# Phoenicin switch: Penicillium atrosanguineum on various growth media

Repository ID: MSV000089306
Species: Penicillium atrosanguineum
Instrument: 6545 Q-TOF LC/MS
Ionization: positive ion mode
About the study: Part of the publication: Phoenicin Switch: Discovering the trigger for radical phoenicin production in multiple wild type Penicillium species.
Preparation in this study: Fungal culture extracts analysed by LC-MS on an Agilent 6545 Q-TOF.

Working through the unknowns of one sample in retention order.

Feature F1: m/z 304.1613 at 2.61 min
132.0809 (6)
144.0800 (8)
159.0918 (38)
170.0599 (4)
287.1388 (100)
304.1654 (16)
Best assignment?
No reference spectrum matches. No confident formula. Low-mass fragments fit 132.0809 C9H10N+.

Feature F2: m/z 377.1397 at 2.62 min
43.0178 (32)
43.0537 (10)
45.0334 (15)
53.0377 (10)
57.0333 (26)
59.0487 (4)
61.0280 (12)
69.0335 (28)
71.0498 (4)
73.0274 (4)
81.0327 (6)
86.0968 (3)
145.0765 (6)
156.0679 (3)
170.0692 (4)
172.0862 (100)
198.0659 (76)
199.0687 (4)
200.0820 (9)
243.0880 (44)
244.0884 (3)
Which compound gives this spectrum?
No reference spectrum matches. No confident formula. Low-mass fragments fit 172.0862 C10H10N3+, 61.0280 C2H5O2+, 57.0333 C3H5O+, 45.0334 C2H5O+, 43.0537 C3H7+, 43.0178 C2H3O+.

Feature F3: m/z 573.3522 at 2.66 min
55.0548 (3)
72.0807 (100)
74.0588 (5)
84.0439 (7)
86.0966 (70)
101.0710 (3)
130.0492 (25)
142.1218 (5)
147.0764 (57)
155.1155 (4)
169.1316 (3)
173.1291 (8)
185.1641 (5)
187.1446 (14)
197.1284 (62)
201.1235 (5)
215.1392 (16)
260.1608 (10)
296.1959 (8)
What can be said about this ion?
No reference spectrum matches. Ranked ion formulas (unconfirmed): C32H49N2O7+ (93% of fragment height). Low-mass fragments fit 130.0492 C5H8NO3+, 86.0966 C5H12N+, 84.0439 C4H6NO+, 72.0807 C4H10N+. Possible markers: 86.0966 (leucine or isoleucine immonium).

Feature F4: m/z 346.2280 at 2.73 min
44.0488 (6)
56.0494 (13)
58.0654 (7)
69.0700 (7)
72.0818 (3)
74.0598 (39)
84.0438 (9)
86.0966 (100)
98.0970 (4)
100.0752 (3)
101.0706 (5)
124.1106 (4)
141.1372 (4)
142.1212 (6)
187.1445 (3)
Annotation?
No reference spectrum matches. No confident formula. Low-mass fragments fit 101.0706 C4H9N2O+, 86.0966 C5H12N+, 84.0438 C4H6NO+, 74.0598 C3H8NO+, 69.0700 C5H9+, 58.0654 C3H8N+, 56.0494 C3H6N+, 44.0488 C2H6N+. Possible markers: 86.0966 (leucine or isoleucine immonium).

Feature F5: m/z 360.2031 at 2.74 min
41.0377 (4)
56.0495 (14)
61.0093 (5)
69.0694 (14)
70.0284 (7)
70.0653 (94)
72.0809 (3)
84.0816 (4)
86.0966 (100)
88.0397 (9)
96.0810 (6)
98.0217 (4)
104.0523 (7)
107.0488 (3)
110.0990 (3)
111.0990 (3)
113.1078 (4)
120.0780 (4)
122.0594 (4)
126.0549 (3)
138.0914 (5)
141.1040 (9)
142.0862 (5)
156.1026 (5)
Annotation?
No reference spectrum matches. Ranked ion formulas (unconfirmed): C16H31N3O4P+ (82% of fragment height). Low-mass fragments fit 96.0810 C6H10N+, 88.0397 C3H6NO2+, 86.0966 C5H12N+, 70.0653 C4H8N+, 70.0284 C3H4NO+, 69.0694 C5H9+, 56.0495 C3H6N+. Possible markers: 86.0966 (leucine or isoleucine immonium), 70.0653 (proline immonium).

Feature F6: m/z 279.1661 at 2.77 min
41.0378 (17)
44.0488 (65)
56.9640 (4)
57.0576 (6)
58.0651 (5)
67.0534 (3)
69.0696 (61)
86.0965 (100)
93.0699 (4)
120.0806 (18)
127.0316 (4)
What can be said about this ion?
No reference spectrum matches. No confident formula. Low-mass fragments fit 86.0965 C5H12N+, 69.0696 C5H9+, 44.0488 C2H6N+, 41.0378 C3H5+. Possible markers: 86.0965 (leucine or isoleucine immonium).

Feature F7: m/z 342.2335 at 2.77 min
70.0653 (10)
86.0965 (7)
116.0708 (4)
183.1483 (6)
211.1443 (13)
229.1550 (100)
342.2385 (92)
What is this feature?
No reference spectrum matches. No confident formula. Low-mass fragments fit 86.0965 C5H12N+, 70.0653 C4H8N+.

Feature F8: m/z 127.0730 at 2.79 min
41.0394 (6) <C3H5+>
42.0329 (4)
43.0177 (25) <C2H3O+>
53.0376 (6) <C4H5+>
55.0010 (19)
56.9638 (50)
62.0277 (5)
66.0447 (6)
67.0544 (19) <C5H7+>
68.0493 (3)
68.9989 (10)
71.0470 (4)
79.0534 (39) <C6H7+>
80.9993 (5)
81.0326 (7) <C5H5O+>
81.0697 (44) <C6H9+>
82.0778 (3)
83.0142 (4)
85.0641 (100) <C5H9O+>
86.0963 (5)
97.9909 (15)
99.0816 (3)
109.0642 (62) <C7H9O+>
111.9779 (3)
124.9918 (22)
127.0747 (21) <C7H11O2+ (precursor)>
Annotation?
C7H11O2+; most likely C7H10O2 as [M+H]+. No structure assigned. (p = 0.80)
